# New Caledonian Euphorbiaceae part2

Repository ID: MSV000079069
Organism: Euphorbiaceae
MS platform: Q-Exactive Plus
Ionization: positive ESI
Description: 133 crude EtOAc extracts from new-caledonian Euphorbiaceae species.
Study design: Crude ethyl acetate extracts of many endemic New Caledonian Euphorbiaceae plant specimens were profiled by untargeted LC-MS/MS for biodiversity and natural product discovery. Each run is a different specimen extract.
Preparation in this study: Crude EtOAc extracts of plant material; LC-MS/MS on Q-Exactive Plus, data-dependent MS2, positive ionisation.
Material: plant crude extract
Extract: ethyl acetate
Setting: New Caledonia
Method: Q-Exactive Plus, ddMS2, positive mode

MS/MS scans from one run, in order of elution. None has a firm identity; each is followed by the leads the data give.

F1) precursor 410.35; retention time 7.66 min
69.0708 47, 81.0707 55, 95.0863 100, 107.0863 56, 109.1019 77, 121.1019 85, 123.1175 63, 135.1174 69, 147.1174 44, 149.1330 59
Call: Composition C29H45O+; not identified further. What was isolated is the M+1 isotope of that ion.

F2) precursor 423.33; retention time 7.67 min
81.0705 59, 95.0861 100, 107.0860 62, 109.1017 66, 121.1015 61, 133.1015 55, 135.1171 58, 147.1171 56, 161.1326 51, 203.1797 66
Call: By mass alone: 109.1017 C8H13+, 107.0860 C8H11+, 95.0861 C7H11+, 81.0705 C6H9+.

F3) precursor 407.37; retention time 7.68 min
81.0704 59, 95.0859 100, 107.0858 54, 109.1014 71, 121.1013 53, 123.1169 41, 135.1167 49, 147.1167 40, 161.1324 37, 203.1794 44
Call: By mass alone: 109.1014 C8H13+, 107.0858 C8H11+, 95.0859 C7H11+, 81.0704 C6H9+.

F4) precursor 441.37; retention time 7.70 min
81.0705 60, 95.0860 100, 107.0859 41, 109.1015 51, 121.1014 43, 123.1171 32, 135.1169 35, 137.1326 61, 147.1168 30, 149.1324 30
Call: By mass alone: 137.1326 C10H17+, 109.1015 C8H13+, 107.0859 C8H11+, 95.0860 C7H11+, 81.0705 C6H9+.

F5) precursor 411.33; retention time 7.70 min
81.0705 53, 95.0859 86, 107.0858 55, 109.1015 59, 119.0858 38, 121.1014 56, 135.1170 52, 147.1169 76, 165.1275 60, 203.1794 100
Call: By mass alone: 165.1275 C11H17O+, 119.0858 C9H11+, 109.1015 C8H13+, 107.0858 C8H11+, 95.0859 C7H11+, 81.0705 C6H9+.

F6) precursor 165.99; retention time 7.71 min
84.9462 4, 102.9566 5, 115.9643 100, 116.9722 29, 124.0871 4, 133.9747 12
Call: Likely inorganic or metal-containing ion.

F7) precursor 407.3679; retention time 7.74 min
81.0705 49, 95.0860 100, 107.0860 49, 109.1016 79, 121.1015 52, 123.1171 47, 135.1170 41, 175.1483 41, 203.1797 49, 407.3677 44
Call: By mass alone: 109.1016 C8H13+, 107.0860 C8H11+, 95.0860 C7H11+, 81.0705 C6H9+.

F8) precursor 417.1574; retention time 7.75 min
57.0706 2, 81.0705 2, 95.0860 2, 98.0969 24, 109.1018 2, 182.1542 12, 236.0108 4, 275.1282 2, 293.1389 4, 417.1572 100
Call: By mass alone: 109.1018 C8H13+, 98.0969 C6H12N+, 95.0860 C7H11+, 81.0705 C6H9+.

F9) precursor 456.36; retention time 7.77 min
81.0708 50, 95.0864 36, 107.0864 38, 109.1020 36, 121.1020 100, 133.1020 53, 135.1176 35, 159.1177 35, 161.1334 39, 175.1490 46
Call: No annotation.

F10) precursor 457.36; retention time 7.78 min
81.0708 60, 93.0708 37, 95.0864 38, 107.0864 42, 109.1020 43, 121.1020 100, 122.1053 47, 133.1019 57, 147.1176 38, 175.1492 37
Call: Unassigned.

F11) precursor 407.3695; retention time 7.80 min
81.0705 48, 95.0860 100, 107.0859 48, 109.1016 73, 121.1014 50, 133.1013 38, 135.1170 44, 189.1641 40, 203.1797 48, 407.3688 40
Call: By mass alone: 109.1016 C8H13+, 107.0859 C8H11+, 95.0860 C7H11+, 81.0705 C6H9+.

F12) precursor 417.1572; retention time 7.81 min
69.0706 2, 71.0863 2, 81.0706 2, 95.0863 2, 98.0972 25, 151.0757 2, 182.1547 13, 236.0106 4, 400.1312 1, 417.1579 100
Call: By mass alone: 151.0757 C9H11O2+, 98.0972 C6H12N+, 95.0863 C7H11+, 81.0706 C6H9+, 69.0706 C5H9+.

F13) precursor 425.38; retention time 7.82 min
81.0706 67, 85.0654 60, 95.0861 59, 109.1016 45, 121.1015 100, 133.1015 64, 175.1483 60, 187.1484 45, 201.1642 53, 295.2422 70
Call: By mass alone: 109.1016 C8H13+, 95.0861 C7H11+, 85.0654 C5H9O+, 81.0706 C6H9+.

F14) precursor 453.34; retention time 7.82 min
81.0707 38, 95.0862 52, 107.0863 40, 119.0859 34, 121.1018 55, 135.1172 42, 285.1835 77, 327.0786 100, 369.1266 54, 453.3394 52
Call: By mass alone: 119.0859 C9H11+, 107.0863 C8H11+, 95.0862 C7H11+.

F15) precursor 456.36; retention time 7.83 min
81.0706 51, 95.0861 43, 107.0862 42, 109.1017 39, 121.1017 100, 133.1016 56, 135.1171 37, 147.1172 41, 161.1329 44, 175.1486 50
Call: By mass alone: 109.1017 C8H13+, 107.0862 C8H11+, 95.0861 C7H11+, 81.0706 C6H9+.

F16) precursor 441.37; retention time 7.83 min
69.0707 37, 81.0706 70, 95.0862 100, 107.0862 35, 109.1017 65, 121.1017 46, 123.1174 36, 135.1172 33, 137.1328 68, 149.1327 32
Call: By mass alone: 137.1328 C10H17+, 109.1017 C8H13+, 107.0862 C8H11+, 95.0862 C7H11+, 81.0706 C6H9+.

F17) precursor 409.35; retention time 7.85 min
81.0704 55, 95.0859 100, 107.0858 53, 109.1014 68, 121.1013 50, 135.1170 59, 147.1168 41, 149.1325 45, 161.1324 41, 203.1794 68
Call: By mass alone: 109.1014 C8H13+, 107.0858 C8H11+, 95.0859 C7H11+, 81.0704 C6H9+.

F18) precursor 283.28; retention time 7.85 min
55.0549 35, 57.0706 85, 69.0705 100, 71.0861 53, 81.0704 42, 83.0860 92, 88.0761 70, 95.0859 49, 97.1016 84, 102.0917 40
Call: By mass alone: 83.0860 C6H11+, 81.0704 C6H9+, 71.0861 C5H11+, 69.0705 C5H9+, 57.0706 C4H9+, 55.0549 C4H7+.

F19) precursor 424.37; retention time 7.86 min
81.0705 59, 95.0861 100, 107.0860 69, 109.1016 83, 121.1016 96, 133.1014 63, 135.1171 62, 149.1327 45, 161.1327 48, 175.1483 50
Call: By mass alone: 109.1016 C8H13+, 107.0860 C8H11+, 95.0861 C7H11+, 81.0705 C6H9+.

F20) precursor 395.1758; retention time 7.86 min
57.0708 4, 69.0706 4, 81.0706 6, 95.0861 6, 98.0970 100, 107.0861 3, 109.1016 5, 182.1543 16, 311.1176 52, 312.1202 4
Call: By mass alone: 109.1016 C8H13+, 98.0970 C6H12N+, 95.0861 C7H11+, 81.0706 C6H9+.

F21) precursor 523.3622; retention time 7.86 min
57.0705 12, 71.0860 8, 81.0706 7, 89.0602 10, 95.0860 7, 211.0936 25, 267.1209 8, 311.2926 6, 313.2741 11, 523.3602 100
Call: By mass alone: 95.0860 C7H11+, 89.0602 C4H9O2+, 81.0706 C6H9+, 71.0860 C5H11+, 57.0705 C4H9+.

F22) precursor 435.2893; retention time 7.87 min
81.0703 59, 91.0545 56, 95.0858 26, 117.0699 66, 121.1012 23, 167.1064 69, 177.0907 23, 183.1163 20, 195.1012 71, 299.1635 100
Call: By mass alone: 117.0699 C9H9+, 95.0858 C7H11+, 91.0545 C7H7+, 81.0703 C6H9+.

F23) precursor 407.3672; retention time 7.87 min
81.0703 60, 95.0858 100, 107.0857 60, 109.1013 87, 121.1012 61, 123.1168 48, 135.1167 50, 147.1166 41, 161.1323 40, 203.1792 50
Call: By mass alone: 109.1013 C8H13+, 107.0857 C8H11+, 95.0858 C7H11+, 81.0703 C6H9+.

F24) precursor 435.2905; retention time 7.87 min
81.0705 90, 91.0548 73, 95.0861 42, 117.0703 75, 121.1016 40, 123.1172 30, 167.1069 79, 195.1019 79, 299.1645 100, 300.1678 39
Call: By mass alone: 117.0703 C9H9+, 95.0861 C7H11+, 91.0548 C7H7+, 81.0705 C6H9+.

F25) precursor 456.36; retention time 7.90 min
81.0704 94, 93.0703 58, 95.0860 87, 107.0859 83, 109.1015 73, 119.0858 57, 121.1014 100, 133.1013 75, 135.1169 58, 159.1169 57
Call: By mass alone: 119.0858 C9H11+, 109.1015 C8H13+, 107.0859 C8H11+, 95.0860 C7H11+, 93.0703 C7H9+, 81.0704 C6H9+.

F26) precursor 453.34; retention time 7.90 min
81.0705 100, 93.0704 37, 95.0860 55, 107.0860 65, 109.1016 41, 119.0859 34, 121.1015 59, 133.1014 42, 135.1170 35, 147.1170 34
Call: By mass alone: 119.0859 C9H11+, 109.1016 C8H13+, 107.0860 C8H11+, 95.0860 C7H11+, 93.0704 C7H9+, 81.0705 C6H9+.

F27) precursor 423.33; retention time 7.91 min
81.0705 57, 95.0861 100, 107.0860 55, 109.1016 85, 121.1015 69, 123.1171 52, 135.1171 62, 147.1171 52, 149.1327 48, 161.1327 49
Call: By mass alone: 109.1016 C8H13+, 107.0860 C8H11+, 95.0861 C7H11+, 81.0705 C6H9+.

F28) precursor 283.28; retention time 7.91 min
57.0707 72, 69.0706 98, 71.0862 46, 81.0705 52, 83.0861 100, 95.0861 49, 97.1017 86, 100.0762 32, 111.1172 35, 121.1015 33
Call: By mass alone: 83.0861 C6H11+, 81.0705 C6H9+, 71.0862 C5H11+, 69.0706 C5H9+.

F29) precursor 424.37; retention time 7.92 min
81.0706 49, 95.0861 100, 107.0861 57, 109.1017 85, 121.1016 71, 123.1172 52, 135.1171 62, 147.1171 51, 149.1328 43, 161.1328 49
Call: By mass alone: 109.1017 C8H13+, 107.0861 C8H11+, 95.0861 C7H11+, 81.0706 C6H9+.

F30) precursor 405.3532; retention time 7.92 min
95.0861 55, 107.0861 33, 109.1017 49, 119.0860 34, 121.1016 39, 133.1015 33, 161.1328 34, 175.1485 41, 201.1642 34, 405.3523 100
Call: By mass alone: 119.0860 C9H11+, 109.1017 C8H13+, 107.0861 C8H11+, 95.0861 C7H11+.
